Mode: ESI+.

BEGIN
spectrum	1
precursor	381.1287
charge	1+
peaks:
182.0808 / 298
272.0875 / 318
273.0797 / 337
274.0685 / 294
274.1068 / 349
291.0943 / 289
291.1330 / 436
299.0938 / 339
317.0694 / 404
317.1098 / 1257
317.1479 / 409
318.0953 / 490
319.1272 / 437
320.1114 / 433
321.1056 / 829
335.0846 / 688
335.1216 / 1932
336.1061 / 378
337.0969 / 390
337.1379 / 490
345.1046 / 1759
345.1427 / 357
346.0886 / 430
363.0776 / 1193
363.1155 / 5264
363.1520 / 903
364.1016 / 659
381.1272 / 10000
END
Reads as metal adduct ion. Estimated probability 0.64. Retention 1.2 min.

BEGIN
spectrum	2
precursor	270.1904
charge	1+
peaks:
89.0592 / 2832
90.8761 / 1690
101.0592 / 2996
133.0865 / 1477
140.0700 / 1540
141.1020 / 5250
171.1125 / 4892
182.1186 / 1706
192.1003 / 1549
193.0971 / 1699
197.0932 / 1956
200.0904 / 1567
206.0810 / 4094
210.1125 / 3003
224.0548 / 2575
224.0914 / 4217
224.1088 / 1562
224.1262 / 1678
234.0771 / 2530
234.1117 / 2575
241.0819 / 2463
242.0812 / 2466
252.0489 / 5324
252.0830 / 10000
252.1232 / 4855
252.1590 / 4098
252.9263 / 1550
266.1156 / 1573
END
No confident match or formula. Retention 1.3 min.

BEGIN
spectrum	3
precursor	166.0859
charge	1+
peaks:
120.0799 / 10000 <C8H10N+ phenylalanine immonium>
131.0483 / 401 <C9H7O+>
138.0903 / 279
149.0590 / 310
166.0849 / 3894 <C9H12NO2+ (precursor)>
END
[M+H]+ of C9H11NO2, probably Phenylalanine, NC(Cc1ccccc1)C(=O)O. Estimated probability 0.75. Retention 1.3 min.
Chance of each structure for C9H11NO2 [M+H]+: Phenylalanine, NC(Cc1ccccc1)C(=O)O: 0.75 | not listed: 0.25

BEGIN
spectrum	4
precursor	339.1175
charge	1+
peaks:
111.0435 / 330 <C6H7O2+>
168.0650 / 281 <C8H10NO3+>
232.0959 / 434 <C13H14NO3+>
236.0884 / 328
248.0894 / 438 <C13H14NO4+>
249.1214 / 401 <C13H17N2O3+>
250.1055 / 309 <C13H16NO4+>
261.0857 / 274 <C13H13N2O4+>
265.1158 / 332 <C13H17N2O4+>
275.1022 / 837
276.0853 / 573 <C14H14NO5+>
277.1162 / 781 <C14H17N2O4+>
279.0958 / 544 <C13H15N2O5+>
279.1319 / 292
293.1120 / 2418 <C14H17N2O5+>
293.1486 / 353
294.0945 / 537 <C14H16NO6+>
297.1050 / 302
303.0945 / 1037 <C15H15N2O5+>
303.1319 / 331
304.0789 / 447 <C15H14NO6+>
311.1236 / 468
321.0698 / 591
321.1059 / 4751 <C15H17N2O6+>
321.1425 / 2053
322.0897 / 996 <C15H16NO7+>
322.1277 / 398
339.1161 / 10000 <C15H19N2O7+ (precursor)>
END
Ion C15H19N2O7+, likely [M+H]+ of C15H18N2O7; structure open. Estimated probability 0.86. Retention 1.4 min.

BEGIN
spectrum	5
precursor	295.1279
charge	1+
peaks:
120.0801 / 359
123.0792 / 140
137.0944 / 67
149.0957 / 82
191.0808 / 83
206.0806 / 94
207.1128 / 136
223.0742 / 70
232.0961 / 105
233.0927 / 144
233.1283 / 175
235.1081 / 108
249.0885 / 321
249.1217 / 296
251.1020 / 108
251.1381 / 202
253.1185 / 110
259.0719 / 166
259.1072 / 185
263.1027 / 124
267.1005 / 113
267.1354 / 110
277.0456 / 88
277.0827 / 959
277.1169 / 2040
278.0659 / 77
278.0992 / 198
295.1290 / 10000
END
Neutral losses: H2O to 277.1169, CH2O2 to 249.1217. Low-mass fragments fit 123.0792 C8H11O+, 120.0801 C8H10N+. Often a marker: 120.0801 (phenylalanine immonium); isomers are possible. Retention 1.4 min.

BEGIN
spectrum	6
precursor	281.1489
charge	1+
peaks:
74.0232 / 654 <C2H4NO2+>
126.0547 / 395
149.0952 / 1438 <C10H13O+>
151.0746 / 1777 <C9H11O2+>
152.0686 / 371
160.0748 / 549 <C10H10NO+>
178.0851 / 1405 <C10H12NO2+>
191.1055 / 1685 <C12H15O2+>
192.1004 / 446 <C11H14NO2+>
194.0797 / 518 <C10H12NO3+>
194.1162 / 1289 <C11H16NO2+>
218.0808 / 751
218.1165 / 694 <C13H16NO2+>
222.0742 / 530 <C11H12NO4+>
222.1119 / 955 <C12H16NO3+>
224.0907 / 4001 <C11H14NO4+>
236.0918 / 1301
236.1268 / 10000 <C13H18NO3+>
238.1058 / 428 <C12H16NO4+>
240.1216 / 1910 <C12H18NO4+>
246.0743 / 609
246.1119 / 493
254.1006 / 432
264.0488 / 624
264.0835 / 2410
264.1202 / 2546
264.1599 / 472
265.1153 / 486
END
Tentative composition C14H21N2O4+. This scan alone may not settle the call. Estimated probability 0.87. Retention 1.5 min.

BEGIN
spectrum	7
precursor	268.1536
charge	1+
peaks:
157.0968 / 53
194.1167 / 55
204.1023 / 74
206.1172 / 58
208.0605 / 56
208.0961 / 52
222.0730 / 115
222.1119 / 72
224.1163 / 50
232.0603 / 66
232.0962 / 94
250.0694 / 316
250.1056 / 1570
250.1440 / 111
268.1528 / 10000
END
Tentative composition C14H22NO4+. Another ion of the same compound would help confirm this. Retention 1.5 min.

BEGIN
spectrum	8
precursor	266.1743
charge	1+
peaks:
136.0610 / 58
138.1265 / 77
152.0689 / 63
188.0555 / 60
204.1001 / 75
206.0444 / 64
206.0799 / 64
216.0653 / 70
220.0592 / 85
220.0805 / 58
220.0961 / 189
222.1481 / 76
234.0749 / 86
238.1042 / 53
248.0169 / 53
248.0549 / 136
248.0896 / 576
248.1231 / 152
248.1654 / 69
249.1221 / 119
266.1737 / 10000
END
Tentative composition C15H24NO3+. This scan alone may not settle the call. Retention 1.5 min.

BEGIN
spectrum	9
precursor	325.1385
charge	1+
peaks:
168.0644 / 174 <C8H10NO3+>
211.9844 / 138
217.1012 / 161
218.0817 / 145
235.1069 / 163 <C12H15N2O3+>
236.0904 / 143 <C12H14NO4+>
239.1008 / 192 <C11H15N2O4+>
251.1035 / 141
261.0857 / 198 <C13H13N2O4+>
261.1220 / 182 <C14H17N2O3+>
263.1025 / 214
263.1402 / 199
265.0808 / 142 <C12H13N2O5+>
265.1176 / 268
279.0988 / 578
279.1310 / 500 <C14H19N2O4+>
280.0817 / 173
280.1174 / 229
289.0822 / 356
289.1170 / 450 <C15H17N2O4+>
290.1019 / 175
293.1115 / 139 <C14H17N2O5+>
297.1101 / 185
307.0911 / 1244
307.1275 / 2217 <C15H19N2O5+>
308.0742 / 208
308.1114 / 385 <C15H18NO6+>
325.1386 / 10000 <C15H21N2O6+ (precursor)>
END
Ion C15H21N2O6+, likely [M+H]+ of C15H20N2O6; structure open. Estimated probability 0.78. Retention 1.6 min.

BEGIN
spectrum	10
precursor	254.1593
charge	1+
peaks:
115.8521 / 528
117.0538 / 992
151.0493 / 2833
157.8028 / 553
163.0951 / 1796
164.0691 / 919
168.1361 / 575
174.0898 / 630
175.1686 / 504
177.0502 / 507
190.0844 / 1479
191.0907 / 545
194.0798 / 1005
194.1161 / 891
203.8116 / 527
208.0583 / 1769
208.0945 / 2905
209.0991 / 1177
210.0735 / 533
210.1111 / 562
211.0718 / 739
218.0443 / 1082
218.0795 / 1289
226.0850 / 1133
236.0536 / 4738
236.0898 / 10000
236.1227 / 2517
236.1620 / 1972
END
Composition C10H24NO6+; not identified further. This scan alone may not settle the call. Retention 1.6 min.

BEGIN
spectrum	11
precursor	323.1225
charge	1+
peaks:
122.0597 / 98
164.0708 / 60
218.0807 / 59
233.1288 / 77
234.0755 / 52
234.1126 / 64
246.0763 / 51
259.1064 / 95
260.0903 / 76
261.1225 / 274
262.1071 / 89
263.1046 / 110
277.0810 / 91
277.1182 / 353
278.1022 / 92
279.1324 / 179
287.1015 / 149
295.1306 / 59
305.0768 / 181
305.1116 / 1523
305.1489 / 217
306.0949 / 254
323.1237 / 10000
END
Tentative formulas, best first: C13H21ClN4NaO2+, score 0.09. Neutral losses: NH3 to 306.0949, H2O to 305.1116, CO2 to 279.1324. Low-mass fragments fit 122.0597 C7H8NO+. Retention 1.6 min.

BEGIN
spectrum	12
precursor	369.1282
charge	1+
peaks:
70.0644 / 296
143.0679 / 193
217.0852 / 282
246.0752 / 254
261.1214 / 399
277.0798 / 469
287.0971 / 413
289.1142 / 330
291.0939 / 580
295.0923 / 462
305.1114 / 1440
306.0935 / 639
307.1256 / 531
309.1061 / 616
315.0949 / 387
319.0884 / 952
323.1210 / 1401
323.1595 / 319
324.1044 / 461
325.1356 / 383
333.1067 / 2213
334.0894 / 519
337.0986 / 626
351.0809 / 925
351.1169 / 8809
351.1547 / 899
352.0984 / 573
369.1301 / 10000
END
Tentative formulas, best first: C16H21N2O8+, score 0.97. If right, neutral C16H20N2O8, [M+H]+. Under C16H21N2O8+: fragment formulas: 351.1169 C16H19N2O7+, 334.0894 C16H16NO7+, 333.1067 C16H17N2O6+, 323.1210 C15H19N2O6+, 315.0949 C16H15N2O5+, 309.1061 C14H17N2O6+, 305.1114 C15H17N2O5+, 277.0798 C13H13N2O5+, 261.1214 C14H17N2O3+. Neutral losses: H2O to 351.1169, 2 H2O to 333.1067, CH2O2 to 323.1210, CH2O2 + H2O to 305.1114. Retention 1.6 min.

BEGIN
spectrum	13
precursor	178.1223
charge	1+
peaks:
136.0747 / 69 <C8H10NO+>
150.0539 / 54
150.0901 / 110 <C9H12NO+>
160.0744 / 54
178.1212 / 10000 <C11H16NO+ (precursor)>
END
Ion C11H16NO+, likely [M+H]+ of C11H15NO; structure open. Estimated probability 0.88. Retention 1.8 min.
Chance of each structure for C11H15NO [M+H]+: 3-ethyl-2-methyl-1,5,6,7-tetrahydroindol-4-one, CCc1c(C)[nH]c2c1C(=O)CCC2: 0.11 | not listed: 0.89

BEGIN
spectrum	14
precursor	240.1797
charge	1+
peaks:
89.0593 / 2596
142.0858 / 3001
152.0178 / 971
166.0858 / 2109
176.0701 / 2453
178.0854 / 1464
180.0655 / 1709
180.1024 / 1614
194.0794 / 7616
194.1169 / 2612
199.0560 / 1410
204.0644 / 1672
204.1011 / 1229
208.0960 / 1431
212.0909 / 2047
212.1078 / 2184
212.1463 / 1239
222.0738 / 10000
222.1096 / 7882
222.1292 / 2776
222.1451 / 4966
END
Composition C10H26NO5+; not identified further. This scan alone may not settle the call. Retention 1.8 min.

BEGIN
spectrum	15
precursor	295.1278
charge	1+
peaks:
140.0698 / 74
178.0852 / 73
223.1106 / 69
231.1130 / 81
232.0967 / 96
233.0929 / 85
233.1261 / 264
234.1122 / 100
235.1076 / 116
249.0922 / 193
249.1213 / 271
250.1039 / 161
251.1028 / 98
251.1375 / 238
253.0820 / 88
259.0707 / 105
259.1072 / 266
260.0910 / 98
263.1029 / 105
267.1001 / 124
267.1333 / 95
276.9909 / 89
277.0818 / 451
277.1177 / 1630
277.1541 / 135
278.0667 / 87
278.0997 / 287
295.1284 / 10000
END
Composition C14H19N2O5+; not identified further. Retention 1.8 min.

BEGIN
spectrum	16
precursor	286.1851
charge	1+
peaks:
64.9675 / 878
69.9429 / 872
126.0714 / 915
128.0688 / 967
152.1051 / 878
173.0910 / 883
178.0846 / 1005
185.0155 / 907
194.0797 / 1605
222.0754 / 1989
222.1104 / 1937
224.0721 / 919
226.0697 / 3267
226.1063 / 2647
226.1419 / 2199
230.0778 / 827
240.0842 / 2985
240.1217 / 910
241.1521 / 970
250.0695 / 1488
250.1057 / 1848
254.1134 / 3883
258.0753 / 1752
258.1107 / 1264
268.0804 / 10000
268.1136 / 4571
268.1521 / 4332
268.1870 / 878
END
Tentative composition C11H28NO7+. Another ion of the same compound would help confirm this. Retention 1.8 min.

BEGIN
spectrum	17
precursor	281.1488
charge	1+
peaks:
163.0862 / 58 <C9H11N2O+>
181.0967 / 69 <C9H13N2O2+>
192.1012 / 50 <C11H14NO2+>
193.1327 / 102 <C11H17N2O+>
207.1120 / 166 <C11H15N2O2+>
219.1119 / 72 <C12H15N2O2+>
219.1484 / 59 <C13H19N2O+>
220.0957 / 57 <C12H14NO3+>
221.0915 / 65 <C11H13N2O3+>
235.0724 / 51
235.1087 / 163
235.1452 / 87
236.0893 / 66 <C12H14NO4+>
237.1221 / 307 <C12H17N2O3+>
239.1009 / 51 <C11H15N2O4+>
245.0938 / 93
245.1276 / 250 <C14H17N2O2+>
249.0852 / 58
253.0843 / 71
253.1177 / 66
263.0648 / 85
263.1018 / 518
263.1374 / 1163 <C14H19N2O3+>
264.0843 / 119
264.1226 / 87
281.1480 / 10000 <C14H21N2O4+ (precursor)>
END
Tentative composition C14H21N2O4+. This spectrum alone may not be enough to confirm it. Estimated probability 0.57. Retention 1.9 min.

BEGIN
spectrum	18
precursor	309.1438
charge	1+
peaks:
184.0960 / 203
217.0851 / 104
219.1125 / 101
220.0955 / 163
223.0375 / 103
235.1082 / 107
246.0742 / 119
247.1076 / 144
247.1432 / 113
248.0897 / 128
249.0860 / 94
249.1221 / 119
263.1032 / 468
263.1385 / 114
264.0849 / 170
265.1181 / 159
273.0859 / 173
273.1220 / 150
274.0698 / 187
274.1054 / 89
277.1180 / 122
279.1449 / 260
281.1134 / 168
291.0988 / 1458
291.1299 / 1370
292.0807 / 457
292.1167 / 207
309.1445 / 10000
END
Neutral losses: NH3 to 292.1167, 2 H2O to 273.1220, C2H7N to 264.0849. Retention 1.9 min.

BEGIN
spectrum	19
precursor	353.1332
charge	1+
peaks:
246.1102 / 286 <C14H16NO3+>
247.0950 / 204 <C14H15O4+>
261.1198 / 211
273.1213 / 344 <C15H17N2O3+>
275.0989 / 245
289.0780 / 304
289.1138 / 508 <C12H19NO7+•>
290.1004 / 431 <C15H16NO5+>
291.0945 / 314 <C14H15N2O5+>
291.1291 / 658
292.1155 / 339 <C15H18NO5+>
293.1120 / 715 <C14H17N2O5+>
307.0883 / 421
307.1255 / 1285
308.1073 / 411
309.1048 / 224
309.1407 / 425
311.1198 / 380
317.0720 / 394
317.1096 / 1128
318.0949 / 535 <C16H16NO6+>
321.1060 / 336 <C15H17N2O6+>
325.1357 / 211
335.0834 / 1193
335.1203 / 4609 <C16H19N2O6+>
335.1589 / 714
336.1047 / 608 <C16H18NO7+>
353.1304 / 10000 <C16H21N2O7+ (precursor)>
END
Tentative composition C16H21N2O7+. This spectrum alone may not be enough to confirm it. Estimated probability 0.64. Retention 1.9 min.

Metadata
Source given for the study: environmental samples
MS platform: LTQ Orbitrap Elite
Material: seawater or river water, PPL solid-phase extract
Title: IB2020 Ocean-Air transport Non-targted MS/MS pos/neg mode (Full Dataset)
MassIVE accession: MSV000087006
